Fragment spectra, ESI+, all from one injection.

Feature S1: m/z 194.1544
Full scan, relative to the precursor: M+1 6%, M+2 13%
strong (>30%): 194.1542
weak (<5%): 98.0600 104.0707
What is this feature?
Best ion formula, uncertain: C12H20NO+. Confidence 0.78. Observed at 12.4 min. Collision energy 30.
Assigned peaks: 98.0600: C5H8NO+ (loss of C7H12); 194.1542: C12H20NO+ (precursor)

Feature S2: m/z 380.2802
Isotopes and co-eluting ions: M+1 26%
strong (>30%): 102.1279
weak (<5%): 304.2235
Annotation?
Best ion formula, uncertain: C22H38NO4+. Confidence 0.88. Observed at 12.4 min. Collision energy 30.
Assigned peaks: 102.1279: C6H16N+

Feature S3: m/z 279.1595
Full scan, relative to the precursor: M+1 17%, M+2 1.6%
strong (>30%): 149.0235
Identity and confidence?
Tentatively Dibutyl phthalate, CCCCOC(=O)c1ccccc1C(=O)OCCCC or a related isomer (C16H22O4, [M+H]+). Likely class: Benzene and substituted derivatives. Confidence 0.63. Observed at 12.4 min. Collision energy 30.
Ranked candidates for C16H22O4 [M+H]+: Dibutyl phthalate, CCCCOC(=O)c1ccccc1C(=O)OCCCC, p=47%; Diisobutyl phthalate, CC(C)COC(=O)c1ccccc1C(=O)OCC(C)C, p=6%; Octyl hydrogen phthalate, CCCCCCCCOC(=O)c1ccccc1C(=O)O, p=5%; other, p=42%
Assigned peaks: 149.0235: C8H5O3+ (loss of C8H18O)

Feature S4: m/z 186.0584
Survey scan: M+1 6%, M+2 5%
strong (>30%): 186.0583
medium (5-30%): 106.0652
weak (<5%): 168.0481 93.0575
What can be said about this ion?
Best ion formula, uncertain: C8H12NO2S+. This spectrum alone may not be enough to confirm it. Confidence 0.70. Observed at 12.4 min. Collision energy 30.
Assigned peaks: 93.0575: C6H7N+•; 106.0652: C7H8N+ (loss of CH4O2S); 168.0481: C8H10NOS+ (loss of H2O); 186.0583: C8H12NO2S+ (precursor)

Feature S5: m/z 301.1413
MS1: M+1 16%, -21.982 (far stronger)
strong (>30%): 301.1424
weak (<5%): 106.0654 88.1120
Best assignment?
The ion is C16H22NaO4+. Another ion of the same compound would help confirm this. Observed at 12.4 min. Collision energy 30.

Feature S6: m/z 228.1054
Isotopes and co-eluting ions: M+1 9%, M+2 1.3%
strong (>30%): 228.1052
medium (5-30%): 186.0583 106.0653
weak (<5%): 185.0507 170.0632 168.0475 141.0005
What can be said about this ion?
Precursor loses C3H6 to 186.0583. Candidate ion formulas, none certain: C11H18NO2S+ (90% of fragment height). If right, neutral C11H17NO2S, [M+H]+. Assuming C11H18NO2S+: assigned ions: 186.0583 C8H12NO2S+, 170.0632 C8H12NOS+, 168.0475 C8H10NOS+, 106.0653 C7H8N+. Observed at 12.4 min. Collision energy 30.

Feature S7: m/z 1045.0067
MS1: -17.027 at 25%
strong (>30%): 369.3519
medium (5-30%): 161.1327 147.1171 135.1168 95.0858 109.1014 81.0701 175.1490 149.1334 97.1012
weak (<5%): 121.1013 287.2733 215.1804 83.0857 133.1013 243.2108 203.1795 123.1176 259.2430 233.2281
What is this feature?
Small ions: 161.1327 C12H17+, 147.1171 C11H15+, 135.1168 C10H15+, 109.1014 C8H13+, 97.1012 C7H13+, 95.0858 C7H11+, 81.0701 C6H9+. Observed at 12.4 min. Collision energy 30.

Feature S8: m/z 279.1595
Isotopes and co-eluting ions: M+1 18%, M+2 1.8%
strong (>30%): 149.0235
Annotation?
Tentatively Dibutyl phthalate, CCCCOC(=O)c1ccccc1C(=O)OCCCC or a related isomer (C16H22O4, [M+H]+). Likely class: Benzene and substituted derivatives. Confidence 0.54. Observed at 12.4 min. Collision energy 30.
Ranked candidates for C16H22O4 [M+H]+: Dibutyl phthalate, CCCCOC(=O)c1ccccc1C(=O)OCCCC, p=47%; Diisobutyl phthalate, CC(C)COC(=O)c1ccccc1C(=O)OCC(C)C, p=6%; Octyl hydrogen phthalate, CCCCCCCCOC(=O)c1ccccc1C(=O)O, p=5%; other, p=42%
Assigned peaks: 149.0235: C8H5O3+ (loss of C8H18O)

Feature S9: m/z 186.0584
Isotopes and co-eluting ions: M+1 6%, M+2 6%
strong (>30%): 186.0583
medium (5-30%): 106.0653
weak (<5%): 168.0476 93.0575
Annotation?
Best ion formula, uncertain: C8H12NO2S+. This spectrum alone may not be enough to confirm it. Confidence 0.81. Observed at 12.4 min. Collision energy 30.
Assigned peaks: 93.0575: C6H7N+•; 106.0653: C7H8N+ (loss of CH4O2S); 168.0476: C8H10NOS+ (loss of H2O); 186.0583: C8H12NO2S+ (precursor)

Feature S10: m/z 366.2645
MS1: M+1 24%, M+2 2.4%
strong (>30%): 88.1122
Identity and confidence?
Best ion formula, uncertain: C21H36NO4+. Confidence 0.74. Observed at 12.4 min. Collision energy 30.
Assigned peaks: 88.1122: C5H14N+

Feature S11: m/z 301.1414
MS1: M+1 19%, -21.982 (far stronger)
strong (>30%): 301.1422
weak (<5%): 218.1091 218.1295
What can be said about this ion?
The ion is C16H22NaO4+. Another ion of the same compound would help confirm this. Observed at 12.4 min. Collision energy 30.

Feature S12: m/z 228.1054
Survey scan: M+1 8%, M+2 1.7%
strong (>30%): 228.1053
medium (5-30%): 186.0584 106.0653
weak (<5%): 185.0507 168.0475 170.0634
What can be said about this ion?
Precursor loses C3H6 to 186.0584. Candidate ion formulas, none certain: C11H18NO2S+ (100% of fragment height). If right, neutral C11H17NO2S, [M+H]+. Assuming C11H18NO2S+: fragments: 186.0584 C8H12NO2S+, 170.0634 C8H12NOS+, 168.0475 C8H10NOS+, 106.0653 C7H8N+. Observed at 12.4 min. Collision energy 30.

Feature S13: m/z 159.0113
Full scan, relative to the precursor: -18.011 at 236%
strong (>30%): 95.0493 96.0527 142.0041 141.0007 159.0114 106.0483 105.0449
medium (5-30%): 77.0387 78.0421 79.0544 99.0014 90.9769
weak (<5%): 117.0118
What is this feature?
Best structure, with high confidence: Benzenesulfonic acid, O=S(=O)(O)c1ccccc1 (C6H6O3S, [M+H]+). Much of the strong signal is not assigned to this ion. Observed at 12.4 min. Collision energy 30.

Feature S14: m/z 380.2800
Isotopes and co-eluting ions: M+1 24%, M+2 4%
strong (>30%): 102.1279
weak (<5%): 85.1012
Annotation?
Best ion formula, uncertain: C22H38NO4+. Confidence 0.82. Observed at 12.4 min. Collision energy 30.
Assigned peaks: 102.1279: C6H16N+

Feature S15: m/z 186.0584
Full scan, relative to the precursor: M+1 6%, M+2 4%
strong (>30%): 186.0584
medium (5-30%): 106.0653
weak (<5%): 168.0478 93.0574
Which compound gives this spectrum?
Best ion formula, uncertain: C8H12NO2S+. This spectrum alone may not be enough to confirm it. Confidence 0.82. Observed at 12.5 min. Collision energy 30.
Assigned peaks: 93.0574: C6H7N+•; 106.0653: C7H8N+ (loss of CH4O2S); 168.0478: C8H10NOS+ (loss of H2O); 186.0584: C8H12NO2S+ (precursor)

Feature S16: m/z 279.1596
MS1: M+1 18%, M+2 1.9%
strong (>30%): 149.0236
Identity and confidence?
Tentatively Dibutyl phthalate, CCCCOC(=O)c1ccccc1C(=O)OCCCC or a related isomer (C16H22O4, [M+H]+). Likely class: Benzene and substituted derivatives. Confidence 0.61. Observed at 12.5 min. Collision energy 30.
Ranked candidates for C16H22O4 [M+H]+: Dibutyl phthalate, CCCCOC(=O)c1ccccc1C(=O)OCCCC, p=48%; Diisobutyl phthalate, CC(C)COC(=O)c1ccccc1C(=O)OCC(C)C, p=6%; Octyl hydrogen phthalate, CCCCCCCCOC(=O)c1ccccc1C(=O)O, p=5%; Butyl isobutyl phthalate, CCCCOC(=O)c1ccccc1C(=O)OCC(C)C, p=3%; other, p=38%
Assigned peaks: 149.0236: C8H5O3+ (loss of C8H18O)

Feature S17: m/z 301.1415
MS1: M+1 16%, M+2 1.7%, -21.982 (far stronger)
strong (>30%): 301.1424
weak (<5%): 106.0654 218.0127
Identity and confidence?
Best ion formula, uncertain: C16H22NaO4+. A better scan would help confirm this. Observed at 12.5 min. Collision energy 30.

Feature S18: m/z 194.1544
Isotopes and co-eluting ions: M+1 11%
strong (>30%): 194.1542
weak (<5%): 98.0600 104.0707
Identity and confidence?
Best ion formula, uncertain: C12H20NO+. Confidence 0.78. Observed at 12.5 min. Collision energy 30.
Assigned peaks: 98.0600: C5H8NO+ (loss of C7H12); 194.1542: C12H20NO+ (precursor)

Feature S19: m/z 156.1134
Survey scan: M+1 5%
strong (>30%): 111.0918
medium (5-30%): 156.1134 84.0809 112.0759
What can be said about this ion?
Likely formula C7H13N3O ([M+H]+, ion C7H14N3O+). Likely class: Carboxylic acids and derivatives. Confidence 0.71. Observed at 12.5 min. Collision energy 30.
Assigned peaks: 84.0809: C5H10N+ (loss of C2H4N2O); 111.0918: C6H11N2+ (loss of CH3NO); 112.0759: C6H10NO+ (loss of CH4N2); 156.1134: C7H14N3O+ (precursor)

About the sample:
Species: Arabidopsis thaliana
Mass spectrometer: Thermo Q Exactive HF hybrid Orbitrap
Method: lipidomics, CSH C18, positive mode
Material: plant tissue
Dataset: Arabidopsis Nit1 knockout metabolomics
